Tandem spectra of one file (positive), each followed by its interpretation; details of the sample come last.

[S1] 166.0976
SMALL, ≤ 8 %: [107.0605 [C6H7N2+] 148.0869 [C8H10N3+] 102.9564 109.0647 125.9723]
MEDIUM, 8–33 %: [83.0608 [C4H7N2+]]
LARGE, > 33 %: [124.0871 [C6H10N3+] 125.0823 122.0715 [C6H8N3+] 166.0978 [C8H12N3O+ precursor]]
Annotation: Ion C8H12N3O+, likely [M+H]+ of C8H11N3O; structure open. Retention 6.6 min.
Ranked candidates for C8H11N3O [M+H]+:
  N-[(2-methylpyrimidin-4-yl)methyl]acetamide, CC(=O)NCc1ccnc(C)n1, p=0.05
  CC(=O)Cc1cnc(C)nc1N (in silico), p=0.05
  Cc1ncc(CCC=O)c(N)n1 (in silico), p=0.03
  not listed, p=0.87

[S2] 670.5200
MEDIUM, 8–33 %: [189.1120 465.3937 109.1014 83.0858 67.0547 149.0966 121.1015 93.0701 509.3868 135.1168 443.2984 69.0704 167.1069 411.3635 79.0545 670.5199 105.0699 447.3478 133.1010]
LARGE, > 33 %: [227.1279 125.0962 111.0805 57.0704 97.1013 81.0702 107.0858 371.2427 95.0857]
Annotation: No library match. Formula: undetermined. Low-mass fragments fit 149.0966 C10H13O+, 135.1168 C10H15+, 109.1014 C8H13+, 107.0858 C8H11+, 105.0699 C8H9+, 97.1013 C7H13+, 95.0857 C7H11+, 93.0701 C7H9+, 83.0858 C6H11+, 81.0702 C6H9+, 79.0545 C6H7+, 69.0704 C5H9+, 67.0547 C5H7+, 57.0704 C4H9+. Retention 6.7 min.

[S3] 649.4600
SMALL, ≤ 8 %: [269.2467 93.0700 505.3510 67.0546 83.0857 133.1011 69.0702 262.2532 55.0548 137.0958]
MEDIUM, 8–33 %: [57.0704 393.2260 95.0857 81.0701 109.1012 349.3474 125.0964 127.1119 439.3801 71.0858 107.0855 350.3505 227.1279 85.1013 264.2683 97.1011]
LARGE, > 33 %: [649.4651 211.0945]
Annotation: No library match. Formula: undetermined. Low-mass fragments fit 109.1012 C8H13+, 107.0855 C8H11+, 97.1011 C7H13+, 95.0857 C7H11+, 93.0700 C7H9+, 85.1013 C6H13+, 83.0857 C6H11+, 81.0701 C6H9+, 71.0858 C5H11+, 69.0702 C5H9+, 67.0546 C5H7+, 57.0704 C4H9+, 55.0548 C4H7+. Retention 6.7 min.

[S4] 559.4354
SMALL, ≤ 8 %: [349.3445 [C22H46NaO+] 261.1461 [C14H22NaO3+] 87.0442 [C4H7O2+] 276.1654 95.0857 [C7H11+] 81.0700 [C6H9+]]
MEDIUM, 8–33 %: [559.4403 [C33H60NaO5+ precursor] 269.2477 [C17H33O2+]]
LARGE, > 33 %: [275.1618 [C15H24NaO3+]]
Annotation: Ion formula probably C33H60NaO5+. Retention 6.7 min.

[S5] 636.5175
MEDIUM, 8–33 %: [133.1015]
LARGE, > 33 %: [59.0497 [C3H7O+] 241.2162 [C15H29O2+] 262.2530 [C18H32N+] 87.0441 [C4H7O2+] 413.3779 [C29H49O+] 167.1069 [C10H15O2+] 81.0700 [C6H9+] 145.1013 [C11H13+] 119.0855 [C9H11+] 395.3665 95.0856 [C7H11+] 159.1169 [C12H15+] 107.0856 [C8H11+] 135.1169 [C10H15+] 125.0962 195.1020 [C11H15O3+] 209.1170 [C12H17O3+] 149.0960 [C10H13O+] 267.1584 [C15H23O4+] 93.0700 [C7H9+] 57.0705 [C4H9+] 268.2997 [C18H38N+] 109.1015 [C8H13+] 105.0700 [C8H9+] 121.1015 183.1018 [C10H15O3+] 111.0806 [C7H11O+]]
Annotation: Ion formula probably C38H70NO6+. A better scan would help confirm this. Retention 6.7 min.

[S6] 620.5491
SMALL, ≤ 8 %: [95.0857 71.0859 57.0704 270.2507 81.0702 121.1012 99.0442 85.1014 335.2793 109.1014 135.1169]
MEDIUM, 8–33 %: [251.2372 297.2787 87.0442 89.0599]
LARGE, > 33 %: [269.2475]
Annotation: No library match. Formula: undetermined. Low-mass fragments fit 95.0857 C7H11+, 89.0599 C4H9O2+, 87.0442 C4H7O2+, 81.0702 C6H9+, 71.0859 C5H11+, 57.0704 C4H9+. Retention 6.7 min.

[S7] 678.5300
MEDIUM, 8–33 %: [93.0701 [C7H9+] 379.2471 [C22H35O5+] 145.1016 [C11H13+] 125.0960 343.2271 [C22H31O3+] 141.0910 [C8H13O2+] 121.1012 109.1016 [C8H13+] 125.0597 [C7H9O2+] 99.0443 [C5H7O2+] 135.1172 [C10H15+] 167.1071 [C10H15O2+] 165.0912 [C10H13O2+]]
LARGE, > 33 %: [361.2377 [C22H33O4+] 183.1020 [C10H15O3+] 151.1119 [C10H15O+] 153.0912 [C9H13O2+] 95.0855 [C7H11+] 81.0702 [C6H9+] 279.1591 [C16H23O4+] 267.1586 [C15H23O4+] 133.1013 109.0650 [C7H9O+] 119.0856 [C9H11+] 111.0804 [C7H11O+] 107.0857 [C8H11+] 209.1168 [C12H17O3+] 139.0753 [C8H11O2+]]
Annotation: Ion C40H72NO7+, likely [M+NH4]+ of C40H68O7; structure open. Retention 6.7 min.

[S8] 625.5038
SMALL, ≤ 8 %: [183.1022 [C10H15O3+] 57.0704 [C4H9+] 123.1169 [C9H15+] 413.3694 153.0912 [C9H13O2+]]
MEDIUM, 8–33 %: [371.2409 227.1286 [C12H19O4+] 95.0856 [C7H11+] 137.0962 [C9H13O+] 81.0701 [C6H9+] 412.3654 93.0700 [C7H9+] 121.1011 151.1121 [C10H15O+] 107.0858 [C8H11+] 109.1015 [C8H13+] 163.1119 [C11H15O+] 195.1022 [C11H15O3+] 149.0959 [C10H13O+] 135.1168 [C10H15+] 167.1073 [C10H15O2+] 111.0805 [C7H11O+] 155.1070 [C9H15O2+] 133.1013 119.0856 [C9H11+] 411.3628]
LARGE, > 33 %: [399.2721 625.5028 [C37H69O7+ precursor]]
Annotation: Ion formula probably C37H69O7+. This ion alone may not settle the call. Retention 6.7 min.

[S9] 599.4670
MEDIUM, 8–33 %: [81.0701 [C6H9+] 412.3662]
LARGE, > 33 %: [411.3627 [C29H47O+]]
Annotation: Ion C38H63O5+, likely [M+H]+ of C38H62O5; structure open. Class: Steroids and steroid derivatives. Retention 6.7 min.
Ranked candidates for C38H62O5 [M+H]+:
  CCC(CCC(C)C1CCC2C3C(=O)C=C4CC(OC(=O)CCCCCCCC(=O)O)CCC4(C)C3CCC12C)C(C)C (in silico), p=0.13
  CCCCCCCCCCCCC=CC12C(=O)OC3(C)OC4(C)OC(=O)C(=CC1CCCCCCCCCCCC)C4C32, p=0.06
  not listed, p=0.81

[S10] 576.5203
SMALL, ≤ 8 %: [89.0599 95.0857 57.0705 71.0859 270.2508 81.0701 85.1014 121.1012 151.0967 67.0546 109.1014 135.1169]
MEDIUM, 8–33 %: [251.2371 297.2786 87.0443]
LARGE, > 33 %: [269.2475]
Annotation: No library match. Ranked ion formulas (unconfirmed): C33H70NO6+, score 0.80. The first would be C33H66O6 as [M+NH4]+. Under C33H70NO6+: fragment formulas: 297.2786 C19H37O2+, 269.2475 C17H33O2+, 251.2371 C17H31O+, 95.0857 C7H11+, 87.0443 C4H7O2+, 85.1014 C6H13+, 81.0701 C6H9+, 71.0859 C5H11+, 57.0705 C4H9+. Retention 6.7 min.

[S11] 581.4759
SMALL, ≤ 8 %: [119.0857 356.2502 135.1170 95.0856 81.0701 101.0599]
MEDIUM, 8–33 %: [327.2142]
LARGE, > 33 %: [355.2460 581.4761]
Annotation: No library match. Ranked ion formulas (unconfirmed): C33H66NaO6+, score 0.12. Low-mass fragments fit 135.1170 C10H15+, 119.0857 C9H11+. Retention 6.7 min.

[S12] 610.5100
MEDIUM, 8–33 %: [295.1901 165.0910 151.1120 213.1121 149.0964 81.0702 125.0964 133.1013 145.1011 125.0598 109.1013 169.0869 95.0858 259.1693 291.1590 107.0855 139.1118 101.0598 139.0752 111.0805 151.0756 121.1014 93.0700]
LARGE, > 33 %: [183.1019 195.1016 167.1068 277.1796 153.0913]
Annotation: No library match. Formula: undetermined. Low-mass fragments fit 169.0869 C9H13O3+, 151.1120 C10H15O+, 149.0964 C10H13O+, 145.1011 C11H13+, 109.1013 C8H13+, 107.0855 C8H11+, 95.0858 C7H11+, 93.0700 C7H9+, 81.0702 C6H9+. Retention 6.7 min.

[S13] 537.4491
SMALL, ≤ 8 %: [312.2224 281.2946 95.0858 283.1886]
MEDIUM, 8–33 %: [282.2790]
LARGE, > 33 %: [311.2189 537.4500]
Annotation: Ion formula probably C33H61O5+. This ion alone may not settle the call. Retention 6.7 min.

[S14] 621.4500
SMALL, ≤ 8 %: [183.1015 [C10H15O3+] 87.0442 [C4H7O2+] 149.0960 [C10H13O+] 167.1070 [C10H15O2+] 165.0914 [C10H13O2+] 447.3464 137.0960 [C9H13O+] 99.0439 [C5H7O2+] 119.0855 [C9H11+] 121.1011 135.1167 [C10H15+] 264.2686 151.1124 [C10H15O+]]
MEDIUM, 8–33 %: [209.0789 [C9H14NaO4+] 95.0856 [C7H11+] 81.0701 [C6H9+] 109.1013 [C8H13+] 71.0859 [C5H11+] 297.2792 [C19H37O2+] 270.2517 291.1585 93.0700 [C7H9+] 251.2373 [C17H31O+] 107.0858 [C8H11+] 83.0855 [C6H11+] 69.0702 [C5H9+]]
LARGE, > 33 %: [621.4512 [C38H62NaO5+ precursor] 269.2471 [C17H33O2+]]
Annotation: Ion C38H62NaO5+, likely [M+Na]+ of C38H62O5; structure open. This ion alone may not settle the call. Retention 6.7 min.

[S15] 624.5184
LARGE, > 33 %: [151.1120 [C10H15O+] 95.0856 [C7H11+] 81.0701 [C6H9+] 127.0756 [C7H11O2+] 239.1643 [C14H23O3+] 149.0965 [C10H13O+] 93.0699 [C7H9+] 107.0856 [C8H11+] 119.0857 [C9H11+] 183.1020 [C10H15O3+] 109.1011 [C8H13+] 163.1120 [C11H15O+] 167.1072 [C10H15O2+] 133.1013 99.0440 [C5H7O2+] 305.2114 [C19H29O3+] 195.1013 [C11H15O3+] 145.1014 [C11H13+] 153.0908 [C9H13O2+] 147.1167 [C11H15+] 137.0961 [C9H13O+] 121.1014 109.0649 [C7H9O+] 125.0964 105.0700 [C8H9+] 111.0806 [C7H11O+] 135.1171 [C10H15+] 57.0705 [C4H9+]]
Annotation: Ion formula probably C37H70NO6+. Retention 6.7 min.

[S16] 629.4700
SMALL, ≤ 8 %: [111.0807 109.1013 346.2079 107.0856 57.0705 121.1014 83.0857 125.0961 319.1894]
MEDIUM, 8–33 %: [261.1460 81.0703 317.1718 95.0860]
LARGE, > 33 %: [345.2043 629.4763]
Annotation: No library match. Formula: undetermined. Low-mass fragments fit 111.0807 C7H11O+, 109.1013 C8H13+, 107.0856 C8H11+, 95.0860 C7H11+, 81.0703 C6H9+, 57.0705 C4H9+. Retention 6.7 min.

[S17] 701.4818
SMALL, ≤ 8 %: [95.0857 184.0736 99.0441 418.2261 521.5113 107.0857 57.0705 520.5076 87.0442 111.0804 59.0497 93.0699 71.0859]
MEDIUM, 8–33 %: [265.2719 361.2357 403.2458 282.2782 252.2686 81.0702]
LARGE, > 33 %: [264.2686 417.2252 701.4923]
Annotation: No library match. Formula: undetermined. Low-mass fragments fit 107.0857 C8H11+, 95.0857 C7H11+, 87.0442 C4H7O2+, 81.0702 C6H9+, 57.0705 C4H9+. Retention 6.7 min.

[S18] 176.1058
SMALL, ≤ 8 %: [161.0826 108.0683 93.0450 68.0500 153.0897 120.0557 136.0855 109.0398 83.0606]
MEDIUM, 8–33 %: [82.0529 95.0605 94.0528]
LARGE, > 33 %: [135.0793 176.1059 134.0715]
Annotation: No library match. Formula: undetermined. Low-mass fragments fit 68.0500 C4H6N+. Retention 6.7 min.

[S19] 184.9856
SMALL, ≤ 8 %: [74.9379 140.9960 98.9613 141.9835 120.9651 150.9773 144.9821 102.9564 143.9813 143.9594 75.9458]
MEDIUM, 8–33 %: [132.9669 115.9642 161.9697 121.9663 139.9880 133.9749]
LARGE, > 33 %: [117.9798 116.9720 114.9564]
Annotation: Likely inorganic or metal-containing ion. Retention 6.7 min.

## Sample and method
Source: Homo sapiens
Acquired on: Q Exactive
Preparation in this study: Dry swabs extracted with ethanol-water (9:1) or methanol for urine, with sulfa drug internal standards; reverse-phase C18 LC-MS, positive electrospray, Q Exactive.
Clinical group: healthy
Material: oral cavity
Extract: ethanol-water (9:1)
Method: C18 positive ESI, Q Exactive
Title: Amerindians UrbanizationGradient
